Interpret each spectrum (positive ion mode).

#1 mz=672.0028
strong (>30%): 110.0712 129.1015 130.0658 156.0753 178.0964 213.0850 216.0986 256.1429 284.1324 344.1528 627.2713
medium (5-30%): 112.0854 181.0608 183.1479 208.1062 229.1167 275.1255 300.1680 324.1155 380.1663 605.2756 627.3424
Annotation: Small ions: 130.0658 C9H8N+. Often a marker: 130.0658 (indole methylene); isomers are possible. Formula: undetermined. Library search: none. Eluted at 4.6 min.

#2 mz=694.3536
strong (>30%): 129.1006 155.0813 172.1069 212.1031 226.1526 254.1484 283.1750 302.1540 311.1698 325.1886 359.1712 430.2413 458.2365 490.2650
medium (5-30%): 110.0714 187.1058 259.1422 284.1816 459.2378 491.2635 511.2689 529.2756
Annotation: Ion C35H48N7O8+, likely [M+H]+ of C35H47N7O8; structure open. Confidence 0.88. Eluted at 4.6 min.
Candidates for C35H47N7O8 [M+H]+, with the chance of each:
- CC(NC(=O)C(NC(=O)CNC(=O)C1CCCN1C(=O)CNC(=O)C(N)Cc1ccccc1)C(C)C)C(=O)NC(Cc1ccccc1)C(=O)O (in silico) 22%
- none of these 78%
Peak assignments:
- 110.0714: C5H8N3+
- 155.0813: C7H11N2O2+
- 172.1069: C7H14N3O2+
- 212.1031: C9H14N3O3+
- 254.1484: C12H20N3O3+
- 259.1422: C15H19N2O2+

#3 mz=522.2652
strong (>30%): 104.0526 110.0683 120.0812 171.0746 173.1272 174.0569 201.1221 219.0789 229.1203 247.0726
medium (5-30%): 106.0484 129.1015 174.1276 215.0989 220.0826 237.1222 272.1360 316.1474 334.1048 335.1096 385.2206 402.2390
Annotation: Small ions: 106.0484 C3H8NO3+. Formula: undetermined. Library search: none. Eluted at 5.0 min.

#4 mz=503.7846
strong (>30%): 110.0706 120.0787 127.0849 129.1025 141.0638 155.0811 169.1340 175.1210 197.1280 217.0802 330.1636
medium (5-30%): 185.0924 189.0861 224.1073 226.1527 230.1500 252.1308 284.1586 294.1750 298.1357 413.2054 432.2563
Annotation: Small ions: 169.1340 C9H17N2O+. Formula: undetermined. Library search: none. Eluted at 4.7 min.

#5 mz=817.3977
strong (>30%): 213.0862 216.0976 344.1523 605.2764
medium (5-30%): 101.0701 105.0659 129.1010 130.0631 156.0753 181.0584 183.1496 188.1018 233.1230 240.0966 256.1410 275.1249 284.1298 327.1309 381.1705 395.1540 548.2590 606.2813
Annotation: Small ions: 101.0701 C4H9N2O+. Formula: undetermined. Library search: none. Eluted at 4.9 min.

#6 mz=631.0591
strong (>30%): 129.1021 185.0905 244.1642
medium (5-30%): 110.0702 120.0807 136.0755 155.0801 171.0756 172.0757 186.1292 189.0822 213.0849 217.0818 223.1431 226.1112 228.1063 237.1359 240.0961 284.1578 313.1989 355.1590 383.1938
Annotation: Formula: undetermined. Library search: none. Eluted at 5.2 min.

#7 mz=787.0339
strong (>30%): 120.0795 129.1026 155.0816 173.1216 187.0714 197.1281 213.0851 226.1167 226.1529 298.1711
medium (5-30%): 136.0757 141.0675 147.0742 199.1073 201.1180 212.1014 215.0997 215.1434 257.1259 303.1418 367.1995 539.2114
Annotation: Formula: undetermined. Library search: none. Eluted at 5.2 min.

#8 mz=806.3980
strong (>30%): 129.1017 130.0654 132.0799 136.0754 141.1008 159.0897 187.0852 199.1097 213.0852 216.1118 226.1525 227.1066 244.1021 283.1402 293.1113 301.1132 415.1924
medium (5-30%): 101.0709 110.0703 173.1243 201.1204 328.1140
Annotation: Small ions: 130.0654 C9H8N+, 101.0709 C4H9N2O+. Often a marker: 130.0654 (indole methylene); isomers are possible. Formula: undetermined. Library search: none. Eluted at 5.2 min.

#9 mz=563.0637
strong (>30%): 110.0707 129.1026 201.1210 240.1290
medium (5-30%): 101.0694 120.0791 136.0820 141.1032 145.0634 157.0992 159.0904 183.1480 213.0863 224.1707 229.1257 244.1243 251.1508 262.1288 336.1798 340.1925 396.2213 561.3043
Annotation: Small ions: 101.0694 C4H9N2O+. Formula: undetermined. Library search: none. Eluted at 4.9 min.

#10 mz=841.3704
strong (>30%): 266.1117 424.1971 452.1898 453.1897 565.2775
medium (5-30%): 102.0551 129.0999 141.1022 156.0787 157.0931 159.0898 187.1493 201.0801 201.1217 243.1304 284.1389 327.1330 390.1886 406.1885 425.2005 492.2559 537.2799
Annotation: Small ions: 102.0551 C4H8NO2+. Formula: undetermined. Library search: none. Eluted at 4.6 min.

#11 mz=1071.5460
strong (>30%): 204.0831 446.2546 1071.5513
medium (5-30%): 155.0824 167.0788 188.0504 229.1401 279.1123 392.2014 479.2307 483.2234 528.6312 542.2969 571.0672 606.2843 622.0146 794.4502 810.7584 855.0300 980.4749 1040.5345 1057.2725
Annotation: Ion C51H79N10O13S+, likely [M+H]+ of C51H78N10O13S; structure open. This scan alone may not settle the call. Confidence 0.88. Eluted at 4.7 min.
Peak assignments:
- 229.1401: C8H17N6O2+
- 980.4749: C49H70N7O12S+
- 1071.5513: C51H79N10O13S+ (precursor)

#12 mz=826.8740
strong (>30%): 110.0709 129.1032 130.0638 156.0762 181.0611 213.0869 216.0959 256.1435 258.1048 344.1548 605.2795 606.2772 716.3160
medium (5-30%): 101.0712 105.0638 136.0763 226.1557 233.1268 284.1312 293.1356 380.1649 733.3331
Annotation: Small ions: 136.0763 C8H10NO+, 101.0712 C4H9N2O+. Often a marker: 136.0763 (tyrosine immonium); isomers are possible. Formula: undetermined. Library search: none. Eluted at 4.8 min.

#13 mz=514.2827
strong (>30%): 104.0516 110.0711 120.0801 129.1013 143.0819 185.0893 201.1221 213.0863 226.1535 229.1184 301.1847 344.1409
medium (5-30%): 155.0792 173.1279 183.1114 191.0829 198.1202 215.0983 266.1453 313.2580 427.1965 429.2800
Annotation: Formula: undetermined. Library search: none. Eluted at 4.6 min.

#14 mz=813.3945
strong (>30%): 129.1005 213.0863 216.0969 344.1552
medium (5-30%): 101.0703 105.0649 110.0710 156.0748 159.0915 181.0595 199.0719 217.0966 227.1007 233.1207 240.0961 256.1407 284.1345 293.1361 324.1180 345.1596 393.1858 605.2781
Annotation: Small ions: 105.0649 C3H9N2O2+, 101.0703 C4H9N2O+. Formula: undetermined. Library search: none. Eluted at 4.7 min.

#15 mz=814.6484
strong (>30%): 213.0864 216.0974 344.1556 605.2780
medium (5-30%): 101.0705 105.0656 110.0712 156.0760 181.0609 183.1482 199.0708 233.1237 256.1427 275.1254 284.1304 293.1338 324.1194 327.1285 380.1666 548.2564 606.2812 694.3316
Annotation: Small ions: 101.0705 C4H9N2O+. Formula: undetermined. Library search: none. Eluted at 4.8 min.

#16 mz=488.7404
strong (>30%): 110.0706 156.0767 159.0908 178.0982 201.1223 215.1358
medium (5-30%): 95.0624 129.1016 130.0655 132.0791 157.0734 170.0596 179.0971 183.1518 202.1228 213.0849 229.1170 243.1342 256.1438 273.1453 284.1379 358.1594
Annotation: Small ions: 159.0908 C10H11N2+, 130.0655 C9H8N+. Often a marker: 159.0908 (tryptophan immonium), 130.0655 (indole methylene); isomers are possible. Formula: undetermined. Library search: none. Eluted at 4.8 min.

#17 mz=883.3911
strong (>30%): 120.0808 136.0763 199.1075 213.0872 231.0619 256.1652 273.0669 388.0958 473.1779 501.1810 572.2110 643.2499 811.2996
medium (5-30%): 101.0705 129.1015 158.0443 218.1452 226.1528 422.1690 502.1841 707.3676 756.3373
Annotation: Small ions: 136.0763 C8H10NO+, 101.0705 C4H9N2O+. Often a marker: 136.0763 (tyrosine immonium); isomers are possible. Formula: undetermined. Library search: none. Eluted at 5.2 min.

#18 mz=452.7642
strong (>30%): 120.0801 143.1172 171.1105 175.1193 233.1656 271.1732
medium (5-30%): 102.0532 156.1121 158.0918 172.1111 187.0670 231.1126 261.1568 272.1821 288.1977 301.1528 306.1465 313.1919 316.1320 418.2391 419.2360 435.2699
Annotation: Formula: undetermined. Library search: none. Eluted at 5.0 min.

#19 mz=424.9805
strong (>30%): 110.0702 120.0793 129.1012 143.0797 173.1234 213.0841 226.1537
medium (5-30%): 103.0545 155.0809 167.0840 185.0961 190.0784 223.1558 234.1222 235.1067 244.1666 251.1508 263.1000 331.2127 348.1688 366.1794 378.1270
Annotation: Small ions: 103.0545 C8H7+. Formula: undetermined. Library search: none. Eluted at 4.7 min.

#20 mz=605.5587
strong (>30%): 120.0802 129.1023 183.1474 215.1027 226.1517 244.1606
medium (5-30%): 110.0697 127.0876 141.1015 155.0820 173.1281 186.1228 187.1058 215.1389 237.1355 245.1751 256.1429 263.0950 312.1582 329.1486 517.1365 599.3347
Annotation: Formula: undetermined. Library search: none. Eluted at 4.7 min.

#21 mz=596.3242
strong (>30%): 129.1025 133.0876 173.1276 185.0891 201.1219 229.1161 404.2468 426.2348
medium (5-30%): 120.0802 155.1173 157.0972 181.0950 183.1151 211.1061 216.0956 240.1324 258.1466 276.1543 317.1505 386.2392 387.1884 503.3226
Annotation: Formula: undetermined. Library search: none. Eluted at 5.0 min.

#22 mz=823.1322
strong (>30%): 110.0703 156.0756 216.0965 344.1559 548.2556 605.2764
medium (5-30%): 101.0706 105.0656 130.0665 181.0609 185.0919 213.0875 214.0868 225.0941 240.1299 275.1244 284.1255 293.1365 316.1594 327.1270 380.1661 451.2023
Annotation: Small ions: 101.0706 C4H9N2O+. Formula: undetermined. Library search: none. Eluted at 4.8 min.

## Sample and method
Species: Homo sapiens
Instrument: maXis
This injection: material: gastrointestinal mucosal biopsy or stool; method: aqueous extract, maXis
Project: Human dataset
Keywords: Human, Gastrointestinal tract
